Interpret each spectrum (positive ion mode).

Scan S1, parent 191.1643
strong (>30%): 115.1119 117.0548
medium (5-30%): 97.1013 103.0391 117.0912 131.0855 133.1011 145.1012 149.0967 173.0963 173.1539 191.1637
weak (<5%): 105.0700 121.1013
Best ion formula, uncertain: C10H23O3+. tR 7.0 min.

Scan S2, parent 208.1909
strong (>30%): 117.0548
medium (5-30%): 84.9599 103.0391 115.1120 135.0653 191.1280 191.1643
Likely formula C10H22O3 ([M+NH4]+, ion C10H26NO3+). Some main peaks are unassigned, so the spectrum may be mixed. tR 7.1 min.

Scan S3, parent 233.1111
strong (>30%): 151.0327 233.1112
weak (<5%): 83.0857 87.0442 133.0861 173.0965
Tentatively N-Cyclohexyl-1,3-benzothiazol-2-amine, c1ccc2sc(NC3CCCCC3)nc2c1 or a related isomer (C13H16N2S, [M+H]+). This scan alone may not settle the call. Confidence 0.54. tR 7.1 min.
Peak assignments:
  83.0857 C6H11+
  151.0327 C7H7N2S+ (loss of C6H10)
  233.1112 precursor
Possible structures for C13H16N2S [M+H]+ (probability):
  N-Cyclohexyl-1,3-benzothiazol-2-amine, c1ccc2sc(NC3CCCCC3)nc2c1: 0.31
  3-cyclohexyl-1H-benzimidazole-2-thione, S=c1[nH]c2ccccc2n1C1CCCCC1: 0.03
  other: 0.66

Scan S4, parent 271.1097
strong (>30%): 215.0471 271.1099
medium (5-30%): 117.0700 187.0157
Likely formula C13H19O4P ([M+H]+, ion C13H20O4P+). Confidence 0.86. tR 7.2 min.
Peak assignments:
  117.0700 C9H9+
  187.0157 C7H8O4P+ (loss of C6H12)
  215.0471 C9H12O4P+ (loss of C4H8)
  271.1099 precursor

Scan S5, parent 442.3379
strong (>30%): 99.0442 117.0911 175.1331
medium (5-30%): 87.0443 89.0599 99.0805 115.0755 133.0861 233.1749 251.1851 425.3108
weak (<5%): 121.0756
Tentatively PPG (7), CC(O)COC(C)COC(C)COC(C)COC(C)COC(C)COC(C)CO or a related isomer (C21H44O8, [M+NH4]+). Confidence 0.56. tR 7.2 min.
Peak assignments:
  87.0443 C4H7O2+
  89.0599 C4H9O2+
  99.0442 C5H7O2+
  99.0805 C6H11O+
  115.0755 C6H11O2+
  117.0911 C6H13O2+
  133.0861 C6H13O3+
  175.1331 C9H19O3+
  233.1749 C12H25O4+
  251.1851 C12H27O5+
  425.3108 C21H45O8+ (loss of NH3)
Possible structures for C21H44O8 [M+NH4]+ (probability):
  PPG (7), CC(O)COC(C)COC(C)COC(C)COC(C)COC(C)COC(C)CO: 0.08
  OCCCOCCCOCCCOCCCOCCCOCCCOCCCO: 0.03
  other: 0.89

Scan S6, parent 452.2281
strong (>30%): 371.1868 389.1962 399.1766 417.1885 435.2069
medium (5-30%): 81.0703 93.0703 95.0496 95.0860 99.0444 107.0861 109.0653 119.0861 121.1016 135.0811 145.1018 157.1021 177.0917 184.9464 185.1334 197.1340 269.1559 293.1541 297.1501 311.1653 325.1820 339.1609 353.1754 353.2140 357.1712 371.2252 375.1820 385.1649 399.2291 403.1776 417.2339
Likely formula C23H30O8 ([M+NH4]+, ion C23H34NO8+). Confidence 0.96. tR 7.2 min.
Peak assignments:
  81.0703 C6H9+
  93.0703 C7H9+
  95.0496 C6H7O+
  95.0860 C7H11+
  99.0444 C5H7O2+
  107.0861 C8H11+
  109.0653 C7H9O+
  119.0861 C9H11+
  121.1016 C9H13+
  135.0811 C9H11O+
  145.1018 C11H13+
  157.1021 C12H13+
  177.0917 C11H13O2+
  185.1334 C14H17+
  293.1541 C20H21O2+
  311.1653 C20H23O3+
  353.1754 C22H25O4+ (loss of CH9NO4)
  357.1712 C21H25O5+ (loss of C2H9NO3)
  371.1868 C22H27O5+ (loss of CH7NO3)
  385.1649 C22H25O6+ (loss of CH9NO2)
  389.1962 C22H29O6+ (loss of CH5NO2)

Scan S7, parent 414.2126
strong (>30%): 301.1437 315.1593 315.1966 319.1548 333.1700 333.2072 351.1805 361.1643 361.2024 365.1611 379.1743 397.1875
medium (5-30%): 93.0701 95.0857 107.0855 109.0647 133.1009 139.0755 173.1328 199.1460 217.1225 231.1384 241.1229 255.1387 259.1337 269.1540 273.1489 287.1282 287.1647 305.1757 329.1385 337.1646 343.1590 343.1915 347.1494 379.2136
Likely formula C20H28O8 ([M+NH4]+, ion C20H32NO8+). Confidence 0.97. tR 7.2 min.
Peak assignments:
  93.0701 C7H9+
  95.0857 C7H11+
  107.0855 C8H11+
  109.0647 C7H9O+
  133.1009 C10H13+
  139.0755 C8H11O2+
  173.1328 C13H17+
  217.1225 C14H17O2+
  231.1384 C15H19O2+
  255.1387 C17H19O2+
  269.1540 C18H21O2+
  273.1489 C17H21O3+
  287.1282 C17H19O4+
  287.1647 C18H23O3+
  301.1437 C18H21O4+
  305.1757 C18H25O4+
  315.1593 C19H23O4+ (loss of CH9NO4)
  319.1548 C18H23O5+ (loss of C2H9NO3)
  329.1385 C19H21O5+ (loss of CH11NO3)
  333.1700 C19H25O5+ (loss of CH7NO3)
  337.1646 C18H25O6+ (loss of C2H7NO2)
  347.1494 C19H23O6+ (loss of CH9NO2)
  351.1805 C19H27O6+ (loss of CH5NO2)
  361.1643 C20H25O6+ (loss of 2 H2O + NH3)
  365.1611 C19H25O7+ (loss of CH7NO)

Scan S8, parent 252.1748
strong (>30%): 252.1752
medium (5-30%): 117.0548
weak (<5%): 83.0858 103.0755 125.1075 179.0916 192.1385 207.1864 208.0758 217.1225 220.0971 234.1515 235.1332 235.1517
Fragments with one fitting formula: 103.0755 C5H11O2+. Formula: undetermined. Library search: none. tR 7.2 min.

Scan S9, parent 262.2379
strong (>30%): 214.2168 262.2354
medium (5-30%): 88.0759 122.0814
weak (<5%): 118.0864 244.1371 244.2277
Ranked ion formulas (unconfirmed): C14H32NO3+, score 0.90. Assuming C14H32NO3+: assigned ions: 244.2277 C14H30NO2+, 214.2168 C13H28NO+, 122.0814 C4H12NO3+, 118.0864 C5H12NO2+, 88.0759 C4H10NO+. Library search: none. tR 7.3 min.

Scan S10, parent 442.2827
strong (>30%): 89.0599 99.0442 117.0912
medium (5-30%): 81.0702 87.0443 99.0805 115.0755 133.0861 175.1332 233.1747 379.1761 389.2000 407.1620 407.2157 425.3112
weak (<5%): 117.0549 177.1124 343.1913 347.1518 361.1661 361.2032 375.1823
Fragments with one fitting formula: 133.0861 C6H13O3+, 117.0912 C6H13O2+, 115.0755 C6H11O2+, 99.0805 C6H11O+, 99.0442 C5H7O2+, 89.0599 C4H9O2+, 87.0443 C4H7O2+, 81.0702 C6H9+. Formula: undetermined. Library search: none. tR 7.3 min.

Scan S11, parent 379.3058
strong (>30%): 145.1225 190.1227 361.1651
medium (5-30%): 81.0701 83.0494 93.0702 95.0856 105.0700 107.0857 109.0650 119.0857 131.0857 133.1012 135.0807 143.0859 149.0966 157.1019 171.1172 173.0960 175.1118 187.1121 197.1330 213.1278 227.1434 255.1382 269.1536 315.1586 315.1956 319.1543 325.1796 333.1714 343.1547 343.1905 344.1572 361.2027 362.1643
Best ion formula, uncertain: C20H43O6+. This spectrum alone may not be enough to confirm it. Confidence 0.71. tR 7.3 min.
Peak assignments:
  81.0701 C6H9+
  83.0494 C5H7O+
  93.0702 C7H9+
  95.0856 C7H11+
  105.0700 C8H9+
  107.0857 C8H11+
  109.0650 C7H9O+
  119.0857 C9H11+
  131.0857 C10H11+
  133.1012 C10H13+
  135.0807 C9H11O+
  143.0859 C11H11+
  145.1225 C8H17O2+
  149.0966 C10H13O+
  157.1019 C12H13+
  171.1172 C13H15+
  175.1118 C12H15O+

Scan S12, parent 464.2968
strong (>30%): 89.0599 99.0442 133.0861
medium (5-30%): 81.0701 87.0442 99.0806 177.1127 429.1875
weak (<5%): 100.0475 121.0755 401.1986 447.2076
Fragments with one fitting formula: 133.0861 C6H13O3+, 99.0806 C6H11O+, 99.0442 C5H7O2+, 89.0599 C4H9O2+, 87.0442 C4H7O2+, 81.0701 C6H9+. Formula: undetermined. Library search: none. tR 7.3 min.

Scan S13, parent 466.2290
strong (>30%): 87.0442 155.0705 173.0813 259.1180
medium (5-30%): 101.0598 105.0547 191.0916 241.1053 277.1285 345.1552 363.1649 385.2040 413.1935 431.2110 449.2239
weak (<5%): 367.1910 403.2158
Likely CC(O)CC(=O)OC(C)CC(=O)OC(C)CC(=O)OC(C)CC(=O)OC(C)CC(=O)O (C20H32O11, [M+NH4]+). Likely class: Carboxylic acids and derivatives. Confidence 0.72. tR 7.3 min.
Peak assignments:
  87.0442 C4H7O2+
  101.0598 C5H9O2+
  105.0547 C4H9O3+
  155.0705 C8H11O3+
  173.0813 C8H13O4+
  191.0916 C8H15O5+
  259.1180 C12H19O6+
  277.1285 C12H21O7+
  345.1552 C16H25O8+
  363.1649 C16H27O9+
Possible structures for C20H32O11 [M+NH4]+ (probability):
  CC(O)CC(=O)OC(C)CC(=O)OC(C)CC(=O)OC(C)CC(=O)OC(C)CC(=O)O: 0.72
  other: 0.28

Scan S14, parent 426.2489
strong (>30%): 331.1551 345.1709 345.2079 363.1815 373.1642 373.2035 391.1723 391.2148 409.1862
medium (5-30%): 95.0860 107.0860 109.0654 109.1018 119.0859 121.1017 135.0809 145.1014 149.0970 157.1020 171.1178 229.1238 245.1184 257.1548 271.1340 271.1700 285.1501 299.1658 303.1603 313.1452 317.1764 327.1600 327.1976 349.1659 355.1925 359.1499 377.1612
Likely formula C22H32O7 ([M+NH4]+, ion C22H36NO7+). tR 7.4 min.

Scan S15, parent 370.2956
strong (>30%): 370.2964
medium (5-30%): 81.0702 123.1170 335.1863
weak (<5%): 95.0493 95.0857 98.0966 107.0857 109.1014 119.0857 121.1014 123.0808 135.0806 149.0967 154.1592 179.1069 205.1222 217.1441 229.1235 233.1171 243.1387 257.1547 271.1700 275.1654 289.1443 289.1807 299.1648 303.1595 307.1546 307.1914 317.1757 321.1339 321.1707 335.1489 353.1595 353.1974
Best ion formula, uncertain: C21H40NO4+. tR 7.5 min.

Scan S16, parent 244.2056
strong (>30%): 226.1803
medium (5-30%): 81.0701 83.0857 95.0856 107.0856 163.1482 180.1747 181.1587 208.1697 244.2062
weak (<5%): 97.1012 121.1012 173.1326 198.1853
Best ion formula, uncertain: C17H26N+. This scan alone may not settle the call. Some main peaks are unassigned, so the spectrum may be mixed. tR 7.5 min.

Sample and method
Source given for the study: environmental samples
Mass spectrometer: Q Exactive
Study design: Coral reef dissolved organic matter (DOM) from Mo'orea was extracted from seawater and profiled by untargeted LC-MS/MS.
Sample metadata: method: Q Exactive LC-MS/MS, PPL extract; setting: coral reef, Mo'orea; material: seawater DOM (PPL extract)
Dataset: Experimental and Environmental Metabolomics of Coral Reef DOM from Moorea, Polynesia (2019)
